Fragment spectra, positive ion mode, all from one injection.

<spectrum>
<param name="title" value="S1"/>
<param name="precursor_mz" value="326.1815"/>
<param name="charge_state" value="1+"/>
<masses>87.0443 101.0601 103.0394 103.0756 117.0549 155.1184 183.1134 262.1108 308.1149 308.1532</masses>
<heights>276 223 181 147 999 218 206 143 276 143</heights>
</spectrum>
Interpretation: Best ion formula, uncertain: C13H28NO8+. Confidence 0.59. RT = 3.5 min.
Annotated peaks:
87.0443 C4H7O2+
101.0601 C5H9O2+
103.0394 C4H7O3+
103.0756 C5H11O2+
117.0549 C5H9O3+
Candidates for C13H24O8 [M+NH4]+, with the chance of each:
COC(=O)CCOCCOCCOCCOCCC(=O)O 6%
COC(=O)CCOCCOCCOCCOCC(=O)OC 5%
not listed 89%

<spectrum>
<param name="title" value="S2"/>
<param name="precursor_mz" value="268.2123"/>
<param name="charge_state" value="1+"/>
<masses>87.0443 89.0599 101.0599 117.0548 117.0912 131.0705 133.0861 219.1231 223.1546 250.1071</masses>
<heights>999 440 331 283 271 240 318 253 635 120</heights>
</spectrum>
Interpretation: Ion C12H30NO5+, likely [M+NH4]+ of C12H26O5; structure open. Confidence 0.84. RT = 3.5 min.
Annotated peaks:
87.0443 C4H7O2+
89.0599 C4H9O2+
101.0599 C5H9O2+
117.0548 C5H9O3+
117.0912 C6H13O2+
131.0705 C6H11O3+
223.1546 C10H23O5+ loss of C2H7N

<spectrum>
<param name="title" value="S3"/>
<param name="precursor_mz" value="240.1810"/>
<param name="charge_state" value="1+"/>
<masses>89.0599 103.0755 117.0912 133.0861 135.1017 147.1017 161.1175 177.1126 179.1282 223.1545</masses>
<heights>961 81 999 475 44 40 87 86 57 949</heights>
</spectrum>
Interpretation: Tentatively 3,6,9,12-Tetraoxatetradecan-1-ol, CCOCCOCCOCCOCCO (C10H22O5, [M+NH4]+). Likely class: Organooxygen compounds. Confidence 0.69. RT = 3.5 min.
Annotated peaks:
89.0599 C4H9O2+
103.0755 C5H11O2+
117.0912 C6H13O2+
135.1017 C6H15O3+
161.1175 C8H17O3+ loss of C2H9NO2
177.1126 C8H17O4+ loss of C2H9NO
179.1282 C8H19O4+ loss of C2H7NO
223.1545 C10H23O5+ loss of NH3
Candidates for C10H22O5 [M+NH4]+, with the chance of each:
3,6,9,12-Tetraoxatetradecan-1-ol, CCOCCOCCOCCOCCO 69%
not listed 31%

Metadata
Source given for the study: environmental samples
Mass spectrometer: Q Exactive
Material: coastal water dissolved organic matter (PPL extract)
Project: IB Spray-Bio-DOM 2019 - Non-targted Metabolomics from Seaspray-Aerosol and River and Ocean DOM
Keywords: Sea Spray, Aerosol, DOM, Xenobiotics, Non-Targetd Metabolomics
